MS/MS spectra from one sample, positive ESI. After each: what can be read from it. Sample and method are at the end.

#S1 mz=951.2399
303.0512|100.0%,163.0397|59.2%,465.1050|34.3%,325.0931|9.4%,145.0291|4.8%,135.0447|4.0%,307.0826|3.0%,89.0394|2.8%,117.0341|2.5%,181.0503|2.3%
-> Tentatively O=C(C=Cc1ccc(O)c(O)c1)OCC1OC(OC2C(Oc3c(-c4ccc(O)c(O)c4)oc4cc(OC5OC(CO)C(O)C(O)C5O)cc(O)c4c3=O)OC(CO)C(O)C2O)C(O)C(O)C1O or a related isomer (C42H46O25, [M+H]+).
Peaks:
  465.1050 C21H21O12+
  325.0931 C15H17O8+
  303.0512 C15H11O7+
  163.0397 C9H7O3+
  145.0291 C9H5O2+
Ranked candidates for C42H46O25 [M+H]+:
  O=C(C=Cc1ccc(O)c(O)c1)OCC1OC(OC2C(Oc3c(-c4ccc(O)c(O)c4)oc4cc(OC5OC(CO)C(O)C(O)C5O)cc(O)c4c3=O)OC(CO)C(O)C2O)C(O)C(O)C1O (17%)
  Quercetin 3-(2-caffeoylsophoroside) 7-glucoside, O=C(C=Cc1ccc(O)c(O)c1)OC1C(OC2C(Oc3c(-c4ccc(O)c(O)c4)oc4cc(OC5OC(CO)C(O)C(O)C5O)cc(O)c4c3=O)OC(CO)C(O)C2O)OC(CO)C(O)C1O (8%)
  O=C(C=Cc1ccc(O)c(O)c1)OCC1OC(Oc2c(-c3ccc(O)c(O)c3)oc3cc(OC4OC(CO)C(O)C(O)C4O)cc(O)c3c2=O)C(OC2OC(CO)C(O)C(O)C2O)C(O)C1O (in silico) (4%)
  none of these (71%)

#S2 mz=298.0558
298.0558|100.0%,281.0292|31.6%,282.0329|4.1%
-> Best ion formula, uncertain: C12H12NO8+. This ion alone may not settle the call.
Peaks:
  298.0558 C12H12NO8+ precursor
  281.0292 C12H9O8+ (loss of NH3)

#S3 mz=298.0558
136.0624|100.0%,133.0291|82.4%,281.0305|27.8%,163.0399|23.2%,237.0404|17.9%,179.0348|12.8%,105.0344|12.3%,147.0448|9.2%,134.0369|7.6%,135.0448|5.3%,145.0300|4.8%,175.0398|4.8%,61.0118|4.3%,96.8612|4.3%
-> Best ion formula, uncertain: C12H12NO8+.
Peaks:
  281.0305 C12H9O8+ (loss of NH3)
  237.0404 C11H9O6+ (loss of CH3NO2)
  179.0348 C9H7O4+ (loss of C3H5NO4)
  175.0398 C10H7O3+ (loss of C2H5NO5)
  163.0399 C9H7O3+ (loss of C3H5NO5)
  147.0448 C9H7O2+ (loss of C3H5NO6)
  145.0300 C9H5O2+ (loss of C3H7NO6)
  135.0448 C8H7O2+ (loss of C4H5NO6)
  133.0291 C8H5O2+ (loss of C4H7NO6)
  105.0344 C7H5O+ (loss of C5H7NO7)

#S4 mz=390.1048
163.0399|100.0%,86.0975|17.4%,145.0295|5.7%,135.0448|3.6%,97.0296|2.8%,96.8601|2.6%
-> Tentatively 2-O-caffeoylglucaric acid, O=C(C=Cc1ccc(O)c(O)c1)OC(C(=O)O)C(O)C(O)C(O)C(=O)O (C15H16O11, [M+NH4]+).
Peaks:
  163.0399 C9H7O3+
  145.0295 C9H5O2+
Ranked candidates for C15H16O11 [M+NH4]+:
  2-O-caffeoylglucaric acid, O=C(C=Cc1ccc(O)c(O)c1)OC(C(=O)O)C(O)C(O)C(O)C(=O)O (56%)
  O=C(C=Cc1ccc(O)c(O)c1)OC(=O)C(O)C(O)C(O)C(O)C(=O)O (6%)
  2-caffeoylaltraric acid, O=C(O)C(O)C(O)C(O)C(O)(C(=O)O)C(=O)C=Cc1ccc(O)c(O)c1 (4%)
  none of these (34%)

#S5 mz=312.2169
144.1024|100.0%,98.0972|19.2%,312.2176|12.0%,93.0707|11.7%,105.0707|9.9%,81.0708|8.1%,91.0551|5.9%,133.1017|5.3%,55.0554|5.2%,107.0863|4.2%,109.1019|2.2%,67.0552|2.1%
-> Ion C17H30NO4+, likely [M+H]+ of C17H29NO4; structure open.
Peaks:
  312.2176 C17H30NO4+ precursor
  144.1024 C7H14NO2+ (loss of C10H16O2)
  133.1017 C10H13+ (loss of C7H17NO4)
  107.0863 C8H11+
  105.0707 C8H9+
  98.0972 C6H12N+
  93.0707 C7H9+
  91.0551 C7H7+
  81.0708 C6H9+
  55.0554 C4H7+

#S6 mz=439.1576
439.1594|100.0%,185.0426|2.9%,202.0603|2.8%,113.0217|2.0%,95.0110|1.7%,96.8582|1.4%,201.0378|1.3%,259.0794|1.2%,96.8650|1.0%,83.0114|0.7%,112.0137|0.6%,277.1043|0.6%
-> Tentatively COc1cc(C=CCO)ccc1OC(CO)COC1OC(CO)C(O)C(O)C1O or a related isomer (C19H28O10, [M+Na]+).
Peaks:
  439.1594 C19H28NaO10+ precursor
  259.0794 C9H16NaO7+ (loss of C10H12O3)
  202.0603 C10H11NaO3+•
  201.0378 C6H10NaO6+
  185.0426 C6H10NaO5+
  113.0217 C3H6NaO3+
  95.0110 C3H4NaO2+
  83.0114 C2H4NaO2+
Ranked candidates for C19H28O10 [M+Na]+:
  COc1cc(C=CCO)ccc1OC(CO)COC1OC(CO)C(O)C(O)C1O (40%)
  none of these (60%)

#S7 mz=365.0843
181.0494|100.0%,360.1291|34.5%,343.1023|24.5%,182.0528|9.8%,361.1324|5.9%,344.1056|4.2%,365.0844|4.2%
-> Tentatively Caffeic acid hexoside, O=C(C=Cc1ccc(O)c(O)c1)OC1OC(CO)C(O)C(O)C1O or a related isomer (C15H18O9, [M+Na]+). A better scan would help confirm this.
Peaks:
  365.0844 C15H18NaO9+ precursor
  181.0494 C9H9O4+ (loss of C6H9NaO5)
Ranked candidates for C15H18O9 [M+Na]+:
  Caffeic acid hexoside, O=C(C=Cc1ccc(O)c(O)c1)OC1OC(CO)C(O)C(O)C1O (29%)
  Glucocaffeic acid, O=C(O)C=Cc1ccc(OC2OC(CO)C(O)C(O)C2O)c(O)c1 (5%)
  Caffeic acid 3-glucoside, O=C(O)C=Cc1ccc(O)c(OC2OC(CO)C(O)C(O)C2O)c1 (4%)
  O=C(O)C(=Cc1ccc(O)cc1)OC1OC(CO)C(O)C(O)C1O (4%)
  none of these (58%)

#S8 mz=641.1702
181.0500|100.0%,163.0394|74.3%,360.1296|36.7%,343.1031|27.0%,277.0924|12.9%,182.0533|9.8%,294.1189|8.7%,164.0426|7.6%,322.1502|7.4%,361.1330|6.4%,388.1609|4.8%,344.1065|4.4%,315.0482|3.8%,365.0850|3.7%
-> Best ion formula, uncertain: C28H33O17+.
Peaks:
  343.1031 C15H19O9+
  277.0924 C11H17O8+
  181.0500 C9H9O4+
  163.0394 C9H7O3+

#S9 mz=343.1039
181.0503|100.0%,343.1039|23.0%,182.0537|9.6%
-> Tentatively Caffeic acid hexoside, O=C(C=Cc1ccc(O)c(O)c1)OC1OC(CO)C(O)C(O)C1O or a related isomer (C15H18O9, [M+H]+). Class: Cinnamic acids and derivatives. A better scan would help confirm this.
Peaks:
  343.1039 C15H19O9+ precursor
  181.0503 C9H9O4+ (loss of C6H10O5)
Ranked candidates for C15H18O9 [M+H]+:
  Caffeic acid hexoside, O=C(C=Cc1ccc(O)c(O)c1)OC1OC(CO)C(O)C(O)C1O (55%)
  Caffeic acid 3-glucoside, O=C(O)C=Cc1ccc(O)c(OC2OC(CO)C(O)C(O)C2O)c1 (3%)
  none of these (42%)

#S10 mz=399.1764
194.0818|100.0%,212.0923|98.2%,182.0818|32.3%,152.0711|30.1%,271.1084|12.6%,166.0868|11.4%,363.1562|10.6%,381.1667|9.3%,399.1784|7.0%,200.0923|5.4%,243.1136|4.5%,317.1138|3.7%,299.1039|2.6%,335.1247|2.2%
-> Best ion formula, uncertain: C18H27N2O8+.
Peaks:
  399.1784 C18H27N2O8+ precursor
  381.1667 C18H25N2O7+ (loss of H2O)
  363.1562 C18H23N2O6+ (loss of 2 H2O)
  271.1084 C15H15N2O3+ (loss of C3H12O5)
  212.0923 C10H14NO4+ (loss of C8H13NO4)
  200.0923 C9H14NO4+ (loss of C9H13NO4)
  194.0818 C10H12NO3+
  182.0818 C9H12NO3+
  166.0868 C9H12NO2+
  152.0711 C8H10NO2+

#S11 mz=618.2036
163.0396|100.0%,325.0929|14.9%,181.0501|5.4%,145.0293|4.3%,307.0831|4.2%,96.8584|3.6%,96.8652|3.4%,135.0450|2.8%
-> Ion C26H36NO16+, likely [M+NH4]+ of C26H32O16; structure open.
Peaks:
  325.0929 C15H17O8+
  307.0831 C15H15O7+
  181.0501 C9H9O4+
  163.0396 C9H7O3+
  145.0293 C9H5O2+

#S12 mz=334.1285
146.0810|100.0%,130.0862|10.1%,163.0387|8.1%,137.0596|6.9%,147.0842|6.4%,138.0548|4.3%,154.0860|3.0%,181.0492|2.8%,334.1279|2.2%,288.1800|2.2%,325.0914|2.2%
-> Ion C17H20NO6+, likely [M+H]+ of C17H19NO6; structure open. A better scan would help confirm this.
Peaks:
  334.1279 C17H20NO6+ precursor
  146.0810 C6H12NO3+ (loss of C11H8O3)
  138.0548 C7H8NO2+ (loss of C10H12O4)
  137.0596 C8H9O2+ (loss of C9H11NO4)
  130.0862 C6H12NO2+
Ranked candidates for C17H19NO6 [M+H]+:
  O=C(O)C(Cc1ccc(O)c(O)c1)NCCc1ccc(O)c(O)c1 (in silico) (20%)
  none of these (80%)

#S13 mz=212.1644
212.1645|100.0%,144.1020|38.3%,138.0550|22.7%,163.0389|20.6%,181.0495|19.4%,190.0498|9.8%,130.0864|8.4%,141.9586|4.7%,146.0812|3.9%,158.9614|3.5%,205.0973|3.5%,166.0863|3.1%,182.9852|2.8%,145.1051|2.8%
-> Ion C12H22NO2+, likely [M+H]+ of C12H21NO2; structure open.

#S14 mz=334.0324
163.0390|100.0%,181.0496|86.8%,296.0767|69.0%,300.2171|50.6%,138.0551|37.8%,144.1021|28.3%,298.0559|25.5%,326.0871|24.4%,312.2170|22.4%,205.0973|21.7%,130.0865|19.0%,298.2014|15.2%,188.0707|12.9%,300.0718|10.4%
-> Precursor loses HCl to 298.0559. Formula: undetermined. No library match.

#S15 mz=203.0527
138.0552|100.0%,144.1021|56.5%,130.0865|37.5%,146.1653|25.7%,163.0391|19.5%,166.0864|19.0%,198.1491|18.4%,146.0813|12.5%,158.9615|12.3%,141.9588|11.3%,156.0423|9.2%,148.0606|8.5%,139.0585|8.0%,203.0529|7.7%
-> Formula: undetermined. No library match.
